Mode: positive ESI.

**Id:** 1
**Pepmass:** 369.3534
m/z 78.903, Int. 0.31
m/z 79.070, Int. 0.31
m/z 81.070, Int. 0.53 <C6H9+>
m/z 97.033, Int. 0.32
m/z 105.070, Int. 0.47 <C8H9+>
m/z 119.086, Int. 0.38 <C9H11+>
m/z 135.117, Int. 0.72 <C10H15+>
m/z 143.985, Int. 0.36
m/z 147.117, Int. 0.59 <C11H15+>
m/z 161.132, Int. 0.57 <C12H17+>
m/z 190.068, Int. 0.32
m/z 223.970, Int. 0.33
m/z 315.155, Int. 0.29
m/z 369.353, Int. 1.00 <precursor>
Annotation: Tentatively 5-beta-cholestan-3-beta,6-beta-diol, CC(C)CCCC(C)C1CCC2C3CC(O)C4CC(O)CCC4(C)C3CCC12C or a related isomer (C27H48O2, [M+H-2H2O]+). Likely class: Steroids and steroid derivatives. This scan alone may not settle the call. Confidence 0.64. RT = 697 s Energy setting: 35.

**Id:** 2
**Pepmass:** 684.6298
m/z 81.070, Int. 0.16 <C6H9+>
m/z 85.101, Int. 0.12 <C6H13+>
m/z 89.060, Int. 0.65
m/z 95.086, Int. 0.10 <C7H11+>
m/z 133.086, Int. 0.36
m/z 161.133, Int. 0.16 <C12H17+>
m/z 177.113, Int. 0.23
m/z 182.079, Int. 0.09
m/z 205.853, Int. 0.11
m/z 212.967, Int. 0.11
m/z 282.280, Int. 0.18 <C18H36NO+>
m/z 358.760, Int. 0.12
m/z 359.029, Int. 0.14
m/z 369.353, Int. 1.00 <C27H45+>
m/z 666.642, Int. 0.21
m/z 667.537, Int. 0.16
m/z 684.629, Int. 0.13 <precursor>
Annotation: Likely the lipid CE 18:1;O (C45H78O3, [M+NH4]+). Confidence 0.86. The spectrum may be mixed. RT = 698 s Energy setting: 35.

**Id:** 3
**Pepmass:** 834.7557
m/z 89.060, Int. 0.91
m/z 89.062, Int. 0.14
m/z 97.101, Int. 0.10 <C7H13+>
m/z 109.101, Int. 0.19 <C8H13+>
m/z 117.091, Int. 0.21 <C6H13O2+>
m/z 121.102, Int. 0.13 <C9H13+>
m/z 125.004, Int. 0.11
m/z 133.086, Int. 1.00
m/z 138.023, Int. 0.14
m/z 156.079, Int. 0.16
m/z 165.091, Int. 0.17 <C10H13O2+>
m/z 177.113, Int. 0.50
m/z 187.075, Int. 0.14 <C12H11O2+>
m/z 295.179, Int. 0.17 <C16H25NO4+•>
m/z 450.166, Int. 0.19
m/z 817.594, Int. 0.26
Annotation: Tentative composition C52H100NO6+. The spectrum may be mixed. RT = 698 s Energy setting: 35.

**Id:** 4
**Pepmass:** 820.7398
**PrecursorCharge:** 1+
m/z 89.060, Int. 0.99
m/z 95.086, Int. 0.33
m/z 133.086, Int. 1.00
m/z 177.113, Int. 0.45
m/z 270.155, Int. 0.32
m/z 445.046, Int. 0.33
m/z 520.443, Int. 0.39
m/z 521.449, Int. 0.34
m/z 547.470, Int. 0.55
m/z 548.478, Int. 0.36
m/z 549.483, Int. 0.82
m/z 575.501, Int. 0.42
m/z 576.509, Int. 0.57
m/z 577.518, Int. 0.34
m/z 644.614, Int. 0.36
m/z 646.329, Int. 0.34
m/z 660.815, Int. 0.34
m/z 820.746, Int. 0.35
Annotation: Tentative composition C51H98NO6+. RT = 697 s Energy setting: 35.

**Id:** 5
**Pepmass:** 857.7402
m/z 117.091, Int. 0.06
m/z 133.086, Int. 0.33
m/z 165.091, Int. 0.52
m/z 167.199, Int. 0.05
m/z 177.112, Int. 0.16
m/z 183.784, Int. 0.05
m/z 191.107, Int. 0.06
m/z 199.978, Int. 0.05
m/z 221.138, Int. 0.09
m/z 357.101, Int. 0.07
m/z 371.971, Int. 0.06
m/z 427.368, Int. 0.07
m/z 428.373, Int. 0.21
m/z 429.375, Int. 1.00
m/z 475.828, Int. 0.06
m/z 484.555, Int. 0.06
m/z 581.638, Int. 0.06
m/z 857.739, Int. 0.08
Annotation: Possibly a dimer of the ion at 429.375. Fragments with one fitting formula: 165.091 C10H13O2+, 117.091 C6H13O2+. The spectrum may be mixed. RT = 694 s Energy setting: 35.

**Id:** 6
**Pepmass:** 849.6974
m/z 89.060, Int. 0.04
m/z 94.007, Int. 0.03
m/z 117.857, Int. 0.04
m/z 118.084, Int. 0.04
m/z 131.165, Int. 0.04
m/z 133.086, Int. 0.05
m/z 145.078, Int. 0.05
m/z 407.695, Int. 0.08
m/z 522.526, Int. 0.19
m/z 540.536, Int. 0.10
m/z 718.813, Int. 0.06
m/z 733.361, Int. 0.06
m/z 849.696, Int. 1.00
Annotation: Tentative composition C55H93O6+. This scan alone may not settle the call. RT = 697 s Energy setting: 35.

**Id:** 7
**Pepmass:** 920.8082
m/z 133.086, Int. 0.14
m/z 149.096, Int. 0.05 <C10H13O+>
m/z 162.173, Int. 0.06
m/z 165.091, Int. 0.46 <C10H13O2+>
m/z 185.980, Int. 0.06
m/z 191.108, Int. 0.05 <C12H15O2+>
m/z 234.071, Int. 0.06
m/z 252.811, Int. 0.06
m/z 307.021, Int. 0.05
m/z 313.311, Int. 0.06 <C20H41O2+>
m/z 315.880, Int. 0.06
m/z 333.740, Int. 0.06
m/z 373.730, Int. 0.07
m/z 429.374, Int. 1.00 <C29H49O2+>
m/z 599.505, Int. 0.12 <C39H67O4+>
m/z 601.527, Int. 0.09
m/z 645.932, Int. 0.08
m/z 843.721, Int. 0.26 <C57H95O4+ (C3H11NO lost)>
Annotation: Tentative composition C60H106NO5+. This ion alone may not settle the call. Confidence 0.58. RT = 697 s Energy setting: 35.

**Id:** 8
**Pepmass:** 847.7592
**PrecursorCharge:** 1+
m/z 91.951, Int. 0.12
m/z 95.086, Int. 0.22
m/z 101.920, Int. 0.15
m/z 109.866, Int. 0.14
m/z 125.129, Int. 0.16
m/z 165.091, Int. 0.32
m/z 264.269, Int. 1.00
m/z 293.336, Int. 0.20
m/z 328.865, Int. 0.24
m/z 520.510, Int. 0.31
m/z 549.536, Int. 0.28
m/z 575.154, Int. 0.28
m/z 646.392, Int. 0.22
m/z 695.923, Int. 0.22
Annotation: Tentative composition C53H100NO6+. What was isolated is the M+1 isotope of that ion. RT = 696 s Energy setting: 35.

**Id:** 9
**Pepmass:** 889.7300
m/z 95.085, Int. 0.06 <C7H11+>
m/z 105.070, Int. 0.07 <C8H9+>
m/z 121.917, Int. 0.07
m/z 123.061, Int. 0.09
m/z 165.091, Int. 0.89 <C10H13O2+>
m/z 179.071, Int. 0.12 <C10H11O3+>
m/z 205.123, Int. 0.08 <C13H17O2+>
m/z 261.117, Int. 0.10
m/z 287.341, Int. 0.09
m/z 343.798, Int. 0.09
m/z 370.335, Int. 0.10
m/z 403.359, Int. 0.19
m/z 429.374, Int. 1.00 <C29H49O2+>
m/z 443.352, Int. 0.13 <C29H47O3+>
m/z 447.385, Int. 0.25 <C29H51O3+>
m/z 636.306, Int. 0.11
m/z 889.728, Int. 0.13 <precursor>
Annotation: Tentative composition C58H97O6+. Confidence 0.66. RT = 697 s Energy setting: 35.

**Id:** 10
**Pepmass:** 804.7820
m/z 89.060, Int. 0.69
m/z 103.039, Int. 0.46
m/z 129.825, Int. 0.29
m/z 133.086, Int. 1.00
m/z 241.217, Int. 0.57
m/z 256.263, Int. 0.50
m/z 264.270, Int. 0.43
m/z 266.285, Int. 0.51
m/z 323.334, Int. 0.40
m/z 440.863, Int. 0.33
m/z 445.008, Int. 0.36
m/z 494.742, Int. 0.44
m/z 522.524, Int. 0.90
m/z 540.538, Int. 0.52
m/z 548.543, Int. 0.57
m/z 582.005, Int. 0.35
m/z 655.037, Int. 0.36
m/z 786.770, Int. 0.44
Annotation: Tentative composition C52H102NO4+. The spectrum may be mixed. RT = 699 s Energy setting: 35.

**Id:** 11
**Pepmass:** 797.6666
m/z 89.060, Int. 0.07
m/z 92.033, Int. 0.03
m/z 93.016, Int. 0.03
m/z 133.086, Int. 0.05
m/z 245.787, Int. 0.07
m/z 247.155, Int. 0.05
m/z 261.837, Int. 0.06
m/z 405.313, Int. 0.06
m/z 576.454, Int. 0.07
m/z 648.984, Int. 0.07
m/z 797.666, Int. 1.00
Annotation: Tentative composition C49H90NaO6+. This scan alone may not settle the call. RT = 695 s Energy setting: 35.

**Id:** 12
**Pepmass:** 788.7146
m/z 89.060, Int. 0.23
m/z 95.086, Int. 0.40 <C7H11+>
m/z 109.101, Int. 0.26 <C8H13+>
m/z 121.101, Int. 0.19 <C9H13+>
m/z 123.117, Int. 0.21 <C9H15+>
m/z 133.086, Int. 0.20
m/z 135.117, Int. 0.17 <C10H15+>
m/z 149.133, Int. 0.29 <C11H17+>
m/z 163.148, Int. 0.49 <C12H19+>
m/z 165.091, Int. 0.16 <C10H13O2+>
m/z 191.180, Int. 0.31 <C14H23+>
m/z 217.196, Int. 0.21 <C16H25+>
m/z 231.211, Int. 0.20 <C17H27+>
m/z 264.269, Int. 0.26 <C18H34N+>
m/z 529.464, Int. 1.00 <C35H61O3+>
m/z 651.609, Int. 0.68
m/z 679.632, Int. 0.16
m/z 753.677, Int. 0.86 <C50H89O4+ (H2O + NH3 lost)>
Annotation: Tentative composition C50H94NO5+. Confidence 0.90. RT = 694 s Energy setting: 35.

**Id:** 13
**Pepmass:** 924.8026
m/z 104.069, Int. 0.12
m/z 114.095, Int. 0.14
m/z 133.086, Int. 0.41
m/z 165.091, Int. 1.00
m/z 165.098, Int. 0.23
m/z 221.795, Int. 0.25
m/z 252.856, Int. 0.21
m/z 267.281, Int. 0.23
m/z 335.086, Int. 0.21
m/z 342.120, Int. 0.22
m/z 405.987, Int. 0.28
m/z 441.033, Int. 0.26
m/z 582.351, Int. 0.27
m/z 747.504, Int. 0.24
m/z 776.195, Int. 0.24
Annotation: Tentative composition C59H106NO6+. RT = 696 s Energy setting: 35.

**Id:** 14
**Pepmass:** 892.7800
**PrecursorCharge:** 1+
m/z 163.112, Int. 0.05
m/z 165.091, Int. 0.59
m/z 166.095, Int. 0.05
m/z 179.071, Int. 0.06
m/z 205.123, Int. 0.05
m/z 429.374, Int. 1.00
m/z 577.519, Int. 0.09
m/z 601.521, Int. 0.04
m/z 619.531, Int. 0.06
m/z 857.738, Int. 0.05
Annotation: Fragments with one fitting formula: 165.091 C10H13O2+, 163.112 C11H15O+. RT = 693 s Energy setting: 35.

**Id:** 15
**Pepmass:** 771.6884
m/z 85.956, Int. 0.28
m/z 89.060, Int. 0.70
m/z 95.086, Int. 0.88 <C7H11+>
m/z 109.102, Int. 0.54 <C8H13+>
m/z 122.998, Int. 0.47
m/z 123.117, Int. 0.50 <C9H15+>
m/z 133.086, Int. 0.70
m/z 175.149, Int. 0.69 <C13H19+>
m/z 276.918, Int. 0.69
m/z 384.843, Int. 0.59
m/z 442.520, Int. 0.61
m/z 529.464, Int. 0.90 <C35H61O3+>
m/z 560.249, Int. 0.63
m/z 753.676, Int. 1.00 <C50H89O4+ (H2O lost)>
Annotation: Ion C50H91O5+, likely [M+H-H2O]+ of C50H92O6; structure open. Likely class: Glycerolipids. Confidence 0.75. The spectrum may be mixed. RT = 698 s Energy setting: 35.

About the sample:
Sample origin: Homo sapiens
MS platform: Obitrap ID-X Tribrid
Study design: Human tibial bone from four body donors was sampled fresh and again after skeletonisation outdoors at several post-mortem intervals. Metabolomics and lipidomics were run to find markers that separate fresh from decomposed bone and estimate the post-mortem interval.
Sample metadata: decomposition stage: Skeletonised; method: reversed-phase C18, positive ESI, lipidomics; time: 219 days post-mortem; material: tibial bone; clinical group: deceased body donor
Project: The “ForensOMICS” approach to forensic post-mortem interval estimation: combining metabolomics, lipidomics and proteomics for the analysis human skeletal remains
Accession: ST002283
